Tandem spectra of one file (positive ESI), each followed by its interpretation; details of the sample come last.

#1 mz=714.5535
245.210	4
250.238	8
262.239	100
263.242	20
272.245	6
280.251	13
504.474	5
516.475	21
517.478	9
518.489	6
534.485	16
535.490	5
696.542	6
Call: Ion formula probably C40H76NO9+. It comes off at 541 s.

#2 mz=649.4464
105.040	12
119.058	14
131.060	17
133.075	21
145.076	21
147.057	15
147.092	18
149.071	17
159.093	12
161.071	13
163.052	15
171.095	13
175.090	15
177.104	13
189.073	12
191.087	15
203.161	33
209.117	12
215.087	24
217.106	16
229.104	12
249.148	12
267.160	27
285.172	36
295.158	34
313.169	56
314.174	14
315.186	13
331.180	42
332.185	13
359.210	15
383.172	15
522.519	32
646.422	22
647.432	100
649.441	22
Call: No annotation. It comes off at 528 s.

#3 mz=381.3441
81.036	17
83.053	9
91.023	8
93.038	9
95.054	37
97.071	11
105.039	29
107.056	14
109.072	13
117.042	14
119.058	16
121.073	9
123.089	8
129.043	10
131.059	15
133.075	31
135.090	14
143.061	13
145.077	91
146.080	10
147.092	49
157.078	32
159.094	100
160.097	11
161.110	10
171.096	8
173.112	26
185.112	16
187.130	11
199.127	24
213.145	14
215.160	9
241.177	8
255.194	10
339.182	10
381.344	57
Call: Small ions: 143.061 C9H7N2+. It comes off at 504 s.

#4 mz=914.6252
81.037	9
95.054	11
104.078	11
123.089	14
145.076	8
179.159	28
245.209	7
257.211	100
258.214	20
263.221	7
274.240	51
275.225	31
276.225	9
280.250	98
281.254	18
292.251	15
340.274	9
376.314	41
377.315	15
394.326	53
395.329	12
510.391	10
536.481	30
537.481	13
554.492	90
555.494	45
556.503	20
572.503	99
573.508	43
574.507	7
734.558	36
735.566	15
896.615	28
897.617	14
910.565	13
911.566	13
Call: Losses from the precursor: H2O to 896.615, C6H12O6 to 734.558. It comes off at 525 s.

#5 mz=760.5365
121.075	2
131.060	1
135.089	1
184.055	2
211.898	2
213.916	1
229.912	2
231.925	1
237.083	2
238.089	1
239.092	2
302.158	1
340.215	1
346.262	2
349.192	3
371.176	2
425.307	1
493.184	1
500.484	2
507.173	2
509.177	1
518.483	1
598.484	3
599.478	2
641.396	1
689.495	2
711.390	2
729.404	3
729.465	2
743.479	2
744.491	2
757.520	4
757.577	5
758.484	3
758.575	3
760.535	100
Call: Losses from the precursor: C6H10O5 to 598.484. Small ions: 131.060 C8H7N2+. It comes off at 550 s.

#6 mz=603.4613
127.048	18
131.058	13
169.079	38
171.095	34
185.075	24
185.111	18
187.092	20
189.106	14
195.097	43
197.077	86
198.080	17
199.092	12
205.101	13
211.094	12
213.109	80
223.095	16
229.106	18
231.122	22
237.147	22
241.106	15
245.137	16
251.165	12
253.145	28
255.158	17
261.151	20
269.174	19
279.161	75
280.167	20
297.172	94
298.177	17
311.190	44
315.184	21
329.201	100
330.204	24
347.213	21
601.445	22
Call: No annotation. It comes off at 557 s.

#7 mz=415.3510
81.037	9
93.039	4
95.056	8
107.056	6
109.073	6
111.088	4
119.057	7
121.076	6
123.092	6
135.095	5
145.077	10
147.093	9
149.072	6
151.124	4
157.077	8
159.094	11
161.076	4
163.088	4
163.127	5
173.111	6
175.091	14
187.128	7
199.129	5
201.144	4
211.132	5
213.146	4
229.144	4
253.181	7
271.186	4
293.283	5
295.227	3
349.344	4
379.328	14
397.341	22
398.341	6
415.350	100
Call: Losses from the precursor: 2 H2O to 379.328. Small ions: 151.124 C9H15N2+, 123.092 C7H11N2+, 121.076 C7H9N2+. It comes off at 518 s.

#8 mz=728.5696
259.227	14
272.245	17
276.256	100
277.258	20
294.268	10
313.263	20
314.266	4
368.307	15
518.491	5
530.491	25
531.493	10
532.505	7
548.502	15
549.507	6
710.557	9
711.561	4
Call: Ion formula probably C41H78NO9+. This scan alone may not settle the call. It comes off at 554 s.

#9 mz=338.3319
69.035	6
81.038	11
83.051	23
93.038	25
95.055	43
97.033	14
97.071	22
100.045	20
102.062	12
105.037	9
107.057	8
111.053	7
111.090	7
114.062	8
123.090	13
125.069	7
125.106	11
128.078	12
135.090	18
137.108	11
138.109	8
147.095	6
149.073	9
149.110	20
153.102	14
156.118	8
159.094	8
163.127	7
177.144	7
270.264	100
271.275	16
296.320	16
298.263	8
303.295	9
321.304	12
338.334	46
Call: Losses from the precursor: NH3 to 321.304, C2H2O to 296.320. It comes off at 529 s.

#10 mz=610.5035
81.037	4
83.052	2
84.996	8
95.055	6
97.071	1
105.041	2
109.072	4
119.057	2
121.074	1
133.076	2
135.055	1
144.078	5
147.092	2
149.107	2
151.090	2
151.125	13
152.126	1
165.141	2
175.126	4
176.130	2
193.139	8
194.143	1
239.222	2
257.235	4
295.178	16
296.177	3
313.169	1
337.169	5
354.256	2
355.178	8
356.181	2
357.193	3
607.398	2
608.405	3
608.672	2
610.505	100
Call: Small ions: 149.107 C9H13N2+, 133.076 C8H9N2+. It comes off at 532 s.

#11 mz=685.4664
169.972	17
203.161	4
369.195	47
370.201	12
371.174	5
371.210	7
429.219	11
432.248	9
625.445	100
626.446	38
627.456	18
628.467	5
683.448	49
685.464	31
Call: Ion C39H66NaO8+, likely [M+Na]+ of C39H66O8; structure open. It comes off at 540 s.

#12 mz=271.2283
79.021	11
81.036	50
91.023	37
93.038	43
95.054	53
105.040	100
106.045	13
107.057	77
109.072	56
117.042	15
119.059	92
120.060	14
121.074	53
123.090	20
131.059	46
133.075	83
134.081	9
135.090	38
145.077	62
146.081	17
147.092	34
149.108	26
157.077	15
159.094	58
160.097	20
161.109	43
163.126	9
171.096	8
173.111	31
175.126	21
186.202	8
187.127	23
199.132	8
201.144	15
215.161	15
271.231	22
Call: Unassigned. It comes off at 499 s.

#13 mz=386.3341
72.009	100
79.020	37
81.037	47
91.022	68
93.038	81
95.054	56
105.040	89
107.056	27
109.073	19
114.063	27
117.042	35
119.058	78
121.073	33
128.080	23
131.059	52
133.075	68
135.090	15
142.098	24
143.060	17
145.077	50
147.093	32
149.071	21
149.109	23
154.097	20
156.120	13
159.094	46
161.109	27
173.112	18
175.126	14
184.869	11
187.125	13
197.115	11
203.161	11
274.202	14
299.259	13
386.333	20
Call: Small ions: 154.097 C7H12N3O+, 143.060 C9H7N2+. It comes off at 502 s.

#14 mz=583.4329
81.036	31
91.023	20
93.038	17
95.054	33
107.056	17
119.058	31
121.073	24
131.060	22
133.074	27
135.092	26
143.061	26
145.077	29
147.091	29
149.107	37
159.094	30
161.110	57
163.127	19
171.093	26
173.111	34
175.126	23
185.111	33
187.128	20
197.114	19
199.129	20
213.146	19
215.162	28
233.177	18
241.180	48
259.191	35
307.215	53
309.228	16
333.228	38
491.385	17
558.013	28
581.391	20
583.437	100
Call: Small ions: 149.107 C9H13N2+, 135.092 C8H11N2+, 131.060 C8H7N2+. It comes off at 512 s.

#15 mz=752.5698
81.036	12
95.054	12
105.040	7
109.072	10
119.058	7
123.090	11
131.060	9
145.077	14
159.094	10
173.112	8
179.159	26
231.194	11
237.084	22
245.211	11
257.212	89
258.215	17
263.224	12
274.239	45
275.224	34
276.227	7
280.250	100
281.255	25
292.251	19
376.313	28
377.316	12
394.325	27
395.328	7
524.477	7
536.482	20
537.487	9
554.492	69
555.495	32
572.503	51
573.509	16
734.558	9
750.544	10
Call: Losses from the precursor: C6H12O6 to 572.503. Small ions: 131.060 C8H7N2+. It comes off at 560 s.

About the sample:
Organism or sample type: Sarcophyton trocheliophorum
Acquired on: maXis
Study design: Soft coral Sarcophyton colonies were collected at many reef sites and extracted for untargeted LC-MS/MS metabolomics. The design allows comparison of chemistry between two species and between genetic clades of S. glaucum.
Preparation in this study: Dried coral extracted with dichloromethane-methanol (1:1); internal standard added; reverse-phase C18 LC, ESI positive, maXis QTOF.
Method: C18 reverse phase, ESI positive, maXis
Material: soft coral tissue, dried
Extract: dichloromethane-methanol (1:1)
Latitude and longitude as deposited: 7.31 N, 134.52 E
Data set: Sarcophyton coral samples from Palau
Accession: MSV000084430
